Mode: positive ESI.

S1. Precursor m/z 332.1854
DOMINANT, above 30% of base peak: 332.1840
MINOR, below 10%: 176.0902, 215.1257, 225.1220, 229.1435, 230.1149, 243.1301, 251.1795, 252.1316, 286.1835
Ion formula probably C19H26NO4+. Observed at 237 s.

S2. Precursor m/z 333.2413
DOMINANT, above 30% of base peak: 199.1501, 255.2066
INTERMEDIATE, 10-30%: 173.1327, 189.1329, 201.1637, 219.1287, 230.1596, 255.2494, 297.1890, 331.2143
The ion is C21H33O3+. A better scan would help confirm this. Some main peaks are unassigned, so the spectrum may be mixed. Observed at 356 s.

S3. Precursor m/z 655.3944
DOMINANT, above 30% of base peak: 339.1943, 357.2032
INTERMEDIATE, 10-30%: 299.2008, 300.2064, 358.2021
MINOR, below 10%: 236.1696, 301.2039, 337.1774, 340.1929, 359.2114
Ion formula probably C40H56NaO6+. This ion alone may not settle the call. Observed at 330 s.

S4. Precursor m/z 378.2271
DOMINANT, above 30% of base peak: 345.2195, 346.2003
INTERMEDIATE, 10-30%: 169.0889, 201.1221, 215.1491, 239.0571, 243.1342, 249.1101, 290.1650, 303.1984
Neutral losses: CH4O to 346.2003. Ion formula probably C21H32NO5+. Observed at 237 s.

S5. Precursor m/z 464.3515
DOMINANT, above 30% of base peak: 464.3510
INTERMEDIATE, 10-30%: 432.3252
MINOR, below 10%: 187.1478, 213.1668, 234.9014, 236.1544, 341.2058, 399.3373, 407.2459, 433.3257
Neutral losses: CH4O to 432.3252. Ion formula probably C31H46NO2+. Observed at 373 s.

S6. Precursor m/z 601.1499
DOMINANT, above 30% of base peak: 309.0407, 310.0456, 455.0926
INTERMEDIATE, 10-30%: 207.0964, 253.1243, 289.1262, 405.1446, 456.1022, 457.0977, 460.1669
Neutral losses: C6H10O4 to 455.0926. Ion formula probably C27H30NaO14+. A better scan would help confirm this. Observed at 201 s.

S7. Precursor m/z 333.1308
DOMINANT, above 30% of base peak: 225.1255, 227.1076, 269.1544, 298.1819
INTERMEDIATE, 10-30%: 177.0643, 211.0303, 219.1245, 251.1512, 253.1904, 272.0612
Ion formula probably C16H22NaO6+. This ion alone may not settle the call. Some main peaks are unassigned, so the spectrum may be mixed. Observed at 208 s.

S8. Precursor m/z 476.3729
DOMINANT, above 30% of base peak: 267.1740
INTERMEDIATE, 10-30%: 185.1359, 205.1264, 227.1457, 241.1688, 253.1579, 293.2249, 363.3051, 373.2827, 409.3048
Ion formula probably C29H50NO4+. Some main peaks are unassigned, so the spectrum may be mixed. Observed at 450 s.

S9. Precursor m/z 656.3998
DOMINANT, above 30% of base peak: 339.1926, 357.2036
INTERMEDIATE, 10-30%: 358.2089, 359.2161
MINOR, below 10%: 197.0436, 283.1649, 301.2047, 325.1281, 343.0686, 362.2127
Fragment formulas: 339.1926 C17H27N2O5+, 283.1649 C14H23N2O4+. Ion formula probably C35H54N5O7+. Observed at 331 s.

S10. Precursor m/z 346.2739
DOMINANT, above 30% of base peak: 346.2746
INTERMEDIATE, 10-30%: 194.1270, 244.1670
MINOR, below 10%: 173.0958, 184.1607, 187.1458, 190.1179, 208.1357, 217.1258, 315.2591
Ion formula probably C22H36NO2+. Observed at 472 s.

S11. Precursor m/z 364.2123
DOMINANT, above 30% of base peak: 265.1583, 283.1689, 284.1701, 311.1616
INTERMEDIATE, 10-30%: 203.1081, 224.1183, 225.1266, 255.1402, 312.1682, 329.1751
Neutral losses: H2O + NH3 to 329.1751. Likely formula C20H26O5 ([M+NH4]+, ion C20H30NO5+). Observed at 223 s.

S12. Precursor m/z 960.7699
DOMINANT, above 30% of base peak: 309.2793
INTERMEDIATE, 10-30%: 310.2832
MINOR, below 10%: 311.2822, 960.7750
Likely CCCCCCCCC=CCCCCCCCC(=O)OCCOCCOCCOCCOCCOCCOCCOCCOCCOC(=O)CCCCCCCC=CCCCCCCCC or a close isomer (C54H102O12, [M+NH4]+). Observed at 584 s.

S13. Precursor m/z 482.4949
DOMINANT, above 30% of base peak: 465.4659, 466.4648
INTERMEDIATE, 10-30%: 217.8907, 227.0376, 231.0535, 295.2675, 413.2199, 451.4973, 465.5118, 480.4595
Ion formula probably C31H64NO2+. A better scan would help confirm this. Some main peaks are unassigned, so the spectrum may be mixed. Observed at 672 s.

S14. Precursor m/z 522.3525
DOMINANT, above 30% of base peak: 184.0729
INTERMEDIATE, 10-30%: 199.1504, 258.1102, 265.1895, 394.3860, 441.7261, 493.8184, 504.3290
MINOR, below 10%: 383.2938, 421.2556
Ion formula probably C26H53NO7P+. A better scan would help confirm this. Observed at 406 s.

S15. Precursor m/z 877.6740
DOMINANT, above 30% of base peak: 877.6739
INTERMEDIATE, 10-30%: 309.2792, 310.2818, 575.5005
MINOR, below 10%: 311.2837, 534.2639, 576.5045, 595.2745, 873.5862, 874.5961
Ion formula probably C50H94NaO10+. Observed at 613 s.

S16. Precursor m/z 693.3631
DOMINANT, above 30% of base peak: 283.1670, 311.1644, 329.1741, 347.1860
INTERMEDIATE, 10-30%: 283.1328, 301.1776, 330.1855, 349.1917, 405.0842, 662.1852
Ion formula probably C40H53O10+. Observed at 222 s.

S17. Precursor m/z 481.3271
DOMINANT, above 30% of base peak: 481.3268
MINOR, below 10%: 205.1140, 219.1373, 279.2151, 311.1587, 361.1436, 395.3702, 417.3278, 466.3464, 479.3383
Ion formula probably C29H46NaO4+. This ion alone may not settle the call. Observed at 507 s.

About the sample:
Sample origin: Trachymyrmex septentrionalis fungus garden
Instrument: maXis
This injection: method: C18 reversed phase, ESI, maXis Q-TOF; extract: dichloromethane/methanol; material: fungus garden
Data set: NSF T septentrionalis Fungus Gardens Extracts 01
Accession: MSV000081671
